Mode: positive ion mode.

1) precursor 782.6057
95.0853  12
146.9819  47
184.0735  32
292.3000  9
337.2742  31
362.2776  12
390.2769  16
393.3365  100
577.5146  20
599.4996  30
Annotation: The ion is C45H85NO7P+. Likely class: Glycerophospholipids. This scan alone may not settle the call. Confidence 0.92. It comes off at 3694 s.
Assigned peaks: m/z 95.0853 C7H11+ | m/z 184.0735 C5H15NO4P+ | m/z 292.3000 C20H38N+ | m/z 337.2742 C21H37O3+ | m/z 390.2769 C20H41NO4P+ | m/z 393.3365 C25H45O3+

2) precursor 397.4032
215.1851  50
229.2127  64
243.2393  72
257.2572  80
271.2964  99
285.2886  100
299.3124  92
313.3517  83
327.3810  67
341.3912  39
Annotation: Best ion formula, uncertain: C26H53O2+. This scan alone may not settle the call. Some main peaks are unassigned, so the spectrum may be mixed. It comes off at 3676 s.

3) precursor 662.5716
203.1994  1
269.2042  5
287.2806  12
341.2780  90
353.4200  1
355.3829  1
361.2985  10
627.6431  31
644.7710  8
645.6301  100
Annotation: The ion is C41H76NO5+. This scan alone may not settle the call. Some main peaks are unassigned, so the spectrum may be mixed. It comes off at 3707 s.

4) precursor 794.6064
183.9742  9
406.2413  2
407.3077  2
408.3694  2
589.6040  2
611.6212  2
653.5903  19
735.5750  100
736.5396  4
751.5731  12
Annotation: The ion is C46H85NO7P+. This scan alone may not settle the call. It comes off at 3616 s.

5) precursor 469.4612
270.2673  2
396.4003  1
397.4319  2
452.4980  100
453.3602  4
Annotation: Best ion formula, uncertain: C30H61O3+. This scan alone may not settle the call. It comes off at 3685 s.

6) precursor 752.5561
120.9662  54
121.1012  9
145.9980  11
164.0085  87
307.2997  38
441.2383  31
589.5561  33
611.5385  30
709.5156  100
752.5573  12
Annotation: Probably PE O-36:2, C41H80NO7P, as [M+Na]+. This ion alone may not settle the call. Confidence 0.81. It comes off at 3653 s.
Assigned peaks: m/z 121.1012 C9H13+ | m/z 145.9980 C2H6NNaO3P+ | m/z 164.0085 C2H8NNaO4P+ | m/z 307.2997 C21H39O+ | m/z 441.2383 C21H39NaO6P+ | m/z 589.5561 C39H73O3+ | m/z 611.5385 C39H72NaO3+ | m/z 709.5156 C39H75NaO7P+ | m/z 752.5573 C41H80NNaO7P+ precursor

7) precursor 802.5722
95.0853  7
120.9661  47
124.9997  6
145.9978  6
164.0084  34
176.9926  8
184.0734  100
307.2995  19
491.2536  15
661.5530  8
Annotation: Best ion formula, uncertain: C45H82NNaO7P+. Confidence 0.88. It comes off at 3628 s.
Assigned peaks: m/z 95.0853 C7H11+ | m/z 145.9978 C2H6NNaO3P+ | m/z 164.0084 C2H8NNaO4P+ | m/z 176.9926 C3H7NaO5P+ | m/z 307.2995 C21H39O+ | m/z 491.2536 C25H41NaO6P+ | m/z 661.5530 C43H74NaO3+

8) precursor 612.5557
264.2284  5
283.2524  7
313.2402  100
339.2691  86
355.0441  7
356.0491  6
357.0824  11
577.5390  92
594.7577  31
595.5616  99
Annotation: The ion is C37H74NO5+. This scan alone may not settle the call. Some main peaks are unassigned, so the spectrum may be mixed. It comes off at 3678 s.

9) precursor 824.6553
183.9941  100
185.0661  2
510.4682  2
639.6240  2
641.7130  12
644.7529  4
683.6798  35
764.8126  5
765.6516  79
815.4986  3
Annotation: Best ion formula, uncertain: C48H91NO7P+. This scan alone may not settle the call. Confidence 0.66. It comes off at 3693 s.
Assigned peaks: m/z 765.6516 C47H90O5P+

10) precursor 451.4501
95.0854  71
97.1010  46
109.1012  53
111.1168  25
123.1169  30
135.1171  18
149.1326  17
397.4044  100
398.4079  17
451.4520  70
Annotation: Formula candidates: C30H59O2+ 0.87. Under C30H59O2+: fragment formulas: 397.4044 C26H53O2+, 149.1326 C11H17+, 135.1171 C10H15+, 123.1169 C9H15+, 111.1168 C8H15+, 109.1012 C8H13+, 97.1010 C7H13+, 95.0854 C7H11+. It comes off at 3677 s.

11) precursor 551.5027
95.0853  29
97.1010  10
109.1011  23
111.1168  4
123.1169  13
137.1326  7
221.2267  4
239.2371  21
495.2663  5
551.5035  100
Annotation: The ion is C35H67O4+. Confidence 1.00. It comes off at 3667 s.
Assigned peaks: m/z 95.0853 C7H11+ | m/z 97.1010 C7H13+ | m/z 109.1011 C8H13+ | m/z 111.1168 C8H15+ | m/z 123.1169 C9H15+ | m/z 137.1326 C10H17+ | m/z 221.2267 C16H29+ | m/z 239.2371 C16H31O+ | m/z 551.5035 C35H67O4+ precursor

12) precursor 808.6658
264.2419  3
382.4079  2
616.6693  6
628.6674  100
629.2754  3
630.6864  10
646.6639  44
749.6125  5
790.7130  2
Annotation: The ion is C48H90NO8+. This scan alone may not settle the call. It comes off at 3627 s.

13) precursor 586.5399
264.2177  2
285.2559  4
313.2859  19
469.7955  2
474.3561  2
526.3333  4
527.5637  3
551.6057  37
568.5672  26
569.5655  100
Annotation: Best ion formula, uncertain: C35H72NO5+. Some main peaks are unassigned, so the spectrum may be mixed. It comes off at 3671 s.

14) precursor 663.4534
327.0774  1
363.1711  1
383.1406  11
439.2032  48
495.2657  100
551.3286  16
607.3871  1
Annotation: [M+H]+ of C42H63O4P; probably Tris(2,4-di-tert-butylphenyl)phosphate, CC(C)(C)c1ccc(OP(=O)(Oc2ccc(C(C)(C)C)cc2C(C)(C)C)Oc2ccc(C(C)(C)C)cc2C(C)(C)C)c(C(C)(C)C)c1 or a near isomer. Likely class: Organic phosphoric acids and derivatives. Confidence 0.83. It comes off at 3701 s.
Assigned peaks: m/z 383.1406 C22H24O4P+ | m/z 439.2032 C26H32O4P+ | m/z 495.2657 C30H40O4P+ | m/z 551.3286 C34H48O4P+
Chance of each structure for C42H63O4P [M+H]+: Tris(2,4-di-tert-butylphenyl)phosphate, CC(C)(C)c1ccc(OP(=O)(Oc2ccc(C(C)(C)C)cc2C(C)(C)C)Oc2ccc(C(C)(C)C)cc2C(C)(C)C)c(C(C)(C)C)c1 (0.43) | tris(3,5-ditert-butylphenyl) phosphate, CC(C)(C)c1cc(OP(=O)(Oc2cc(C(C)(C)C)cc(C(C)(C)C)c2)Oc2cc(C(C)(C)C)cc(C(C)(C)C)c2)cc(C(C)(C)C)c1 (0.03) | none of these (0.54)

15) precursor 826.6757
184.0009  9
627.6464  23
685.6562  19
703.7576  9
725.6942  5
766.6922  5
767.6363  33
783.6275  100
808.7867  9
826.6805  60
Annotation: Best ion formula, uncertain: C48H92NO9+. This scan alone may not settle the call. It comes off at 3630 s.

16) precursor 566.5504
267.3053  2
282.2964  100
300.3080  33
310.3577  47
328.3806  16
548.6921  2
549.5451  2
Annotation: The ion is C36H72NO3+. This scan alone may not settle the call. Some main peaks are unassigned, so the spectrum may be mixed. It comes off at 3709 s.

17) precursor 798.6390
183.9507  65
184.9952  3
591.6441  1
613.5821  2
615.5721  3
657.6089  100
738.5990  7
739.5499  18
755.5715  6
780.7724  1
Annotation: Best ion formula, uncertain: C46H89NO7P+. This scan alone may not settle the call. Confidence 0.76. It comes off at 3615 s.

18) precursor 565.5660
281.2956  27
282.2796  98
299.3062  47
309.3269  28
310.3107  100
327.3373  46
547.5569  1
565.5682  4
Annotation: [M+H]+ of C36H72N2O2; probably N-[2-(hexadecanoylamino)ethyl]octadecanamide, CCCCCCCCCCCCCCCCCC(=O)NCCNC(=O)CCCCCCCCCCCCCCC or a near isomer. Likely class: Fatty Acyls. Confidence 0.73. It comes off at 3619 s.
Assigned peaks: m/z 281.2956 C18H37N2+ | m/z 282.2796 C18H36NO+ | m/z 299.3062 C18H39N2O+ | m/z 309.3269 C20H41N2+ | m/z 310.3107 C20H40NO+ | m/z 327.3373 C20H43N2O+ | m/z 565.5682 C36H73N2O2+ precursor
Chance of each structure for C36H72N2O2 [M+H]+: N-[2-(hexadecanoylamino)ethyl]octadecanamide, CCCCCCCCCCCCCCCCCC(=O)NCCNC(=O)CCCCCCCCCCCCCCC (0.73) | none of these (0.27)

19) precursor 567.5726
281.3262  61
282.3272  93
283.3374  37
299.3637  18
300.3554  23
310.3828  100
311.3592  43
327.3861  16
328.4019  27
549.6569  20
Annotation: Best ion formula, uncertain: C36H73N2O2+. What was isolated is the M+2 isotope of that ion. It comes off at 3628 s.

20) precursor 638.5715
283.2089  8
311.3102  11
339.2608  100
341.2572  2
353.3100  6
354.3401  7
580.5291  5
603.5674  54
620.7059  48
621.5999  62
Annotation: Best ion formula, uncertain: C39H76NO5+. This scan alone may not settle the call. Some main peaks are unassigned, so the spectrum may be mixed. It comes off at 3699 s.

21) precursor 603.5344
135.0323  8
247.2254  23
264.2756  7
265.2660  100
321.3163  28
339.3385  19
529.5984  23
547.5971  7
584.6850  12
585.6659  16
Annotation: Best ion formula, uncertain: C39H71O4+. It comes off at 3705 s.

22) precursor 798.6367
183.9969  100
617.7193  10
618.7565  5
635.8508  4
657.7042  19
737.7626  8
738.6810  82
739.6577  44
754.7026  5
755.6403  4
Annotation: Best ion formula, uncertain: C46H89NO7P+. This scan alone may not settle the call. Some main peaks are unassigned, so the spectrum may be mixed. It comes off at 3694 s.

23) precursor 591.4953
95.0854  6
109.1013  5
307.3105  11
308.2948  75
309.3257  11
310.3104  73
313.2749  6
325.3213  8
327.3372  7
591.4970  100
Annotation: Best ion formula, uncertain: C35H68NaO5+. Some main peaks are unassigned, so the spectrum may be mixed. It comes off at 3672 s.

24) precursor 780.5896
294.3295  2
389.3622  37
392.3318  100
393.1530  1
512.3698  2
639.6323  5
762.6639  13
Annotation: Best ion formula, uncertain: C45H83NO7P+. Likely class: Glycerophospholipids. Confidence 0.78. It comes off at 3639 s.
Assigned peaks: m/z 389.3622 C23H49O4+ | m/z 392.3318 C28H42N+

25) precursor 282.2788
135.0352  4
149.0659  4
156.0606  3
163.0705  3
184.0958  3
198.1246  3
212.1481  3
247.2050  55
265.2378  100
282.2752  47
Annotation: The ion is C18H36NO+. This scan alone may not settle the call. It comes off at 3622 s.

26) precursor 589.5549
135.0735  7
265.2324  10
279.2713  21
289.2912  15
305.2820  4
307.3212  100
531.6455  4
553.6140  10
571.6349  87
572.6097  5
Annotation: The ion is C39H73O3+. This scan alone may not settle the call. Some main peaks are unassigned, so the spectrum may be mixed. It comes off at 3646 s.

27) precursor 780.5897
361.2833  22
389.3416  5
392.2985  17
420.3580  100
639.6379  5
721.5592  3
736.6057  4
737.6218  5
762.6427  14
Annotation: The ion is C45H83NO7P+. This scan alone may not settle the call. It comes off at 3707 s.

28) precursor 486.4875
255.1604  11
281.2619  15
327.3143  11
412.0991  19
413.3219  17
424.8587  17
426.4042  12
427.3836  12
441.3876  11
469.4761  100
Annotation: Best ion formula, uncertain: C30H64NO3+. It comes off at 3682 s.

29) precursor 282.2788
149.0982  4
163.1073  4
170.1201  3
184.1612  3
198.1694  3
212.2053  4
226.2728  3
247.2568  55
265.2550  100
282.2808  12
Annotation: Best ion formula, uncertain: C18H36NO+. It comes off at 3687 s.

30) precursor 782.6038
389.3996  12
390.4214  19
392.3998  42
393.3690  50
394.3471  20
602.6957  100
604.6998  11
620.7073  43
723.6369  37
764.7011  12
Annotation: Best ion formula, uncertain: C45H85NO7P+. This scan alone may not settle the call. It comes off at 3626 s.

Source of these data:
Organism: Homo sapiens
Mass spectrometer: LTQ Orbitrap Velos
Preparation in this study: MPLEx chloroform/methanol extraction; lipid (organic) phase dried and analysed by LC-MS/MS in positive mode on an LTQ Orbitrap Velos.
Sample metadata: time: 12 hours; treatment: icMERS-CoV infection; method: lipidomics, positive mode; material: Calu-3 2B4 cells
Project: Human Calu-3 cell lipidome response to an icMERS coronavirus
